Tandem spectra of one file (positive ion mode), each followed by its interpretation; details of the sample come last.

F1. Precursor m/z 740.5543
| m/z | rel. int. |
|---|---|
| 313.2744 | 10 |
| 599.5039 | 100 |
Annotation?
Tentative composition C42H79NO7P+. A better scan would help confirm this. Observed at 382 s.
Peaks:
  m/z 313.2744 C19H37O3+
  m/z 599.5039 C39H67O4+

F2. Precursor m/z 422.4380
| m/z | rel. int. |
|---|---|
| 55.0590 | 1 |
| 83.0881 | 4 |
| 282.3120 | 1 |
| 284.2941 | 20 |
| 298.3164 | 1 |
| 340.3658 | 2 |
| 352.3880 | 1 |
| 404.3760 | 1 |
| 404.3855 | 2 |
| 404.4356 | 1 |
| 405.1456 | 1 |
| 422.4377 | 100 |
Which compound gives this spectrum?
Tentative composition C28H56NO+. A better scan would help confirm this. Observed at 384 s.
Peaks:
  m/z 284.2941 C18H38NO+
  m/z 422.4377 C28H56NO+ (precursor)

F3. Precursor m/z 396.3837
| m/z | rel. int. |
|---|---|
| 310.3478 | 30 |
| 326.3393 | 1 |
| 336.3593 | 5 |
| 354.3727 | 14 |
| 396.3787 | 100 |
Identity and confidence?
Tentative formulas, best first: C25H50NO2+ 0.80. Top candidate: [M+H]+ of C25H49NO2. Under C25H50NO2+: assigned ions: 354.3727 C23H48NO+, 326.3393 C21H44NO+, 310.3478 C21H44N+. Precursor loses C2H2O to 354.3727. Observed at 387 s.

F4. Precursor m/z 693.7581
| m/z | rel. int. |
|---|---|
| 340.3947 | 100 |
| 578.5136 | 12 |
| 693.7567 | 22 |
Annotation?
Tentative formulas, best first: C46H97N2O+ 0.21. Observed at 389 s.

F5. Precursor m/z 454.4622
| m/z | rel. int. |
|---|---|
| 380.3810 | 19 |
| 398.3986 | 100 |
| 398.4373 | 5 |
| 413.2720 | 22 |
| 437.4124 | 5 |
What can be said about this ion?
Tentative composition C29H60NO2+. Observed at 392 s.
Peaks:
  m/z 398.3986 C25H52NO2+ (loss of C4H8)
  m/z 398.4373 C26H56NO+ (loss of C3H4O)

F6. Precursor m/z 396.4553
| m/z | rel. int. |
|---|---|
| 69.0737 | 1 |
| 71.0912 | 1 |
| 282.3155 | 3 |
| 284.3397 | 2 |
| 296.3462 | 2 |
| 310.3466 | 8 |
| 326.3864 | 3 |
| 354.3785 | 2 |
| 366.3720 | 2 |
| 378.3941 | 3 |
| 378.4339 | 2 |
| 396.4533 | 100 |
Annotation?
Tentative composition C27H58N+. Observed at 397 s.

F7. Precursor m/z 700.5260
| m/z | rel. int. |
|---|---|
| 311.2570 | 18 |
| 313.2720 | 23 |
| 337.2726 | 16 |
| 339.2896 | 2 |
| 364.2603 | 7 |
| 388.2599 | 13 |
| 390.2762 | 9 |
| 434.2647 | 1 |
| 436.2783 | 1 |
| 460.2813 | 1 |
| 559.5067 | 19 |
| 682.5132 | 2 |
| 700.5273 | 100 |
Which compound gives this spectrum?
Ion C39H75NO7P+, likely [M+H]+ of C39H74NO7P; structure open. Class: Glycerophospholipids. A better scan would help confirm this. Observed at 402 s.
Peaks:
  m/z 311.2570 C19H35O3+
  m/z 313.2720 C19H37O3+
  m/z 337.2726 C21H37O3+
  m/z 339.2896 C21H39O3+
  m/z 364.2603 C18H39NO4P+
  m/z 388.2599 C20H39NO4P+
  m/z 390.2762 C20H41NO4P+
  m/z 434.2647 C21H41NO6P+
  m/z 460.2813 C23H43NO6P+
  m/z 559.5067 C37H67O3+
  m/z 682.5132 C39H73NO6P+ (loss of H2O)
  m/z 700.5273 C39H75NO7P+ (precursor)

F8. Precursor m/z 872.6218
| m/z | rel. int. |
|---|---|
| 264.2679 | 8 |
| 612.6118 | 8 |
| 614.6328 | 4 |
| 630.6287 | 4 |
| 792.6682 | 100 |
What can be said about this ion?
Tentative composition C48H90NO10S+. This ion alone may not settle the call. Observed at 408 s.
Peaks:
  m/z 264.2679 C18H34N+
  m/z 612.6118 C39H82NOS+
  m/z 792.6682 C48H90NO7+ (loss of SO3)

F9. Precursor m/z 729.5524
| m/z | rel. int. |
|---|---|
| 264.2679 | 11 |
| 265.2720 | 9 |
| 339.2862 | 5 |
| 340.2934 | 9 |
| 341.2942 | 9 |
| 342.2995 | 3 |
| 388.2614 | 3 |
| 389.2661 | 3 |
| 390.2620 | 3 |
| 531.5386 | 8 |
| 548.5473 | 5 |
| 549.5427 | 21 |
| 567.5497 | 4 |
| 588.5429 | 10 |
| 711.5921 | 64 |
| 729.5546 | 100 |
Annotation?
Ion formula C40H78N2O7P+; adduct and structure open. This ion alone may not settle the call. Observed at 410 s.

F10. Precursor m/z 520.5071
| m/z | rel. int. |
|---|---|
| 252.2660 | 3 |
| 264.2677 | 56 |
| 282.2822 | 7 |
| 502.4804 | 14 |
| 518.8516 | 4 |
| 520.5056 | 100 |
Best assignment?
Ion formula C34H66NO2+; adduct and structure open. Class: Sphingolipids. A better scan would help confirm this. Observed at 412 s.
Peaks:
  m/z 264.2677 C18H34N+
  m/z 520.5056 C34H66NO2+ (precursor)

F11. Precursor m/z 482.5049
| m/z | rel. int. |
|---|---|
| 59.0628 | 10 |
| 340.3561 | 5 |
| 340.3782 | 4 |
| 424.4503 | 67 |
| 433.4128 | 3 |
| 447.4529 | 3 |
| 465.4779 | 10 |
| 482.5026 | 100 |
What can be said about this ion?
Tentative formulas, best first: C30H64N3O+ 0.89. Top candidate: [M+H]+ of C30H63N3O. Under C30H64N3O+: fragments: 465.4779 C30H61N2O+, 424.4503 C28H58NO+, 340.3561 C22H46NO+. Precursor loses NH3 to 465.4779. Observed at 415 s.

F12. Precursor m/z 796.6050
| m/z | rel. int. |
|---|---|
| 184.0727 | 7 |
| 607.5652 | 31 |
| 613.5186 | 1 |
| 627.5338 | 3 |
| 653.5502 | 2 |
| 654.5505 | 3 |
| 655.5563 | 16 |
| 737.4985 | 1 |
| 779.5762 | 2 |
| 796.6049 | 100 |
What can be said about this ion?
Tentative composition C42H87NO10P+. A better scan would help confirm this. Observed at 416 s.
Peaks:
  m/z 184.0727 C5H15NO4P+
  m/z 607.5652 C39H75O4+
  m/z 613.5186 C40H69O4+
  m/z 627.5338 C41H71O4+
  m/z 779.5762 C42H84O10P+ (loss of NH3)
  m/z 796.6049 C42H87NO10P+ (precursor)

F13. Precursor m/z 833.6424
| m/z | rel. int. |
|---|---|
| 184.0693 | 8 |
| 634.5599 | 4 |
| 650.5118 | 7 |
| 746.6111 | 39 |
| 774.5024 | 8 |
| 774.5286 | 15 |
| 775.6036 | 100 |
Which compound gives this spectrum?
Tentative composition C48H90NaO9+. This ion alone may not settle the call. Observed at 424 s.

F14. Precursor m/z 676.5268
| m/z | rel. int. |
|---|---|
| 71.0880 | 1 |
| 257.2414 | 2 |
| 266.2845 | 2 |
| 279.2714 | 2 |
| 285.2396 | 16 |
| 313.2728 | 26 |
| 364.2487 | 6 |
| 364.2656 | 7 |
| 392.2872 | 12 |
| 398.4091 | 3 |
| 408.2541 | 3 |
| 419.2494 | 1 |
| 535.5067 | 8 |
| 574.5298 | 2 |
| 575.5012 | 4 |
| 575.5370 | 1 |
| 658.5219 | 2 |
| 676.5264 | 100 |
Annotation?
Ion C37H75NO7P+, likely [M+H]+ of C37H74NO7P; structure open. Class: Glycerophospholipids. A better scan would help confirm this. Observed at 426 s.
Peaks:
  m/z 266.2845 C18H36N+
  m/z 313.2728 C19H37O3+
  m/z 364.2487 C21H34NO4+
  m/z 535.5067 C35H67O3+
  m/z 574.5298 C34H73NO3P+
  m/z 575.5012 C37H67O4+
  m/z 676.5264 C37H75NO7P+ (precursor)

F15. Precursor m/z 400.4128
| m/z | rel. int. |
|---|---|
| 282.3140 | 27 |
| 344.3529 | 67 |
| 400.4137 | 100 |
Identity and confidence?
Ion C25H54NO2+, likely [M]+ of C25H54NO2; structure open. A better scan would help confirm this. Observed at 440 s.
Peaks:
  m/z 282.3140 C19H40N+
  m/z 344.3529 C21H46NO2+ (loss of C4H8)
  m/z 400.4137 C25H54NO2+ (precursor)

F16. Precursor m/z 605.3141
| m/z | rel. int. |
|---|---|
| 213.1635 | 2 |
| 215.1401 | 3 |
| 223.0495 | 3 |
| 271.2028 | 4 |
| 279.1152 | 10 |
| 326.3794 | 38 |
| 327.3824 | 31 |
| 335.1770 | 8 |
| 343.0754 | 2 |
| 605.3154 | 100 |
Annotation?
Ion formula C33H51O6P2+; adduct and structure open. A better scan would help confirm this. Observed at 441 s.

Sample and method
Source: Mus musculus
Time: 16 weeks of age
Strain: C57BL/6
Material: dorsal root ganglia
Treatment: high-fat diet
Project: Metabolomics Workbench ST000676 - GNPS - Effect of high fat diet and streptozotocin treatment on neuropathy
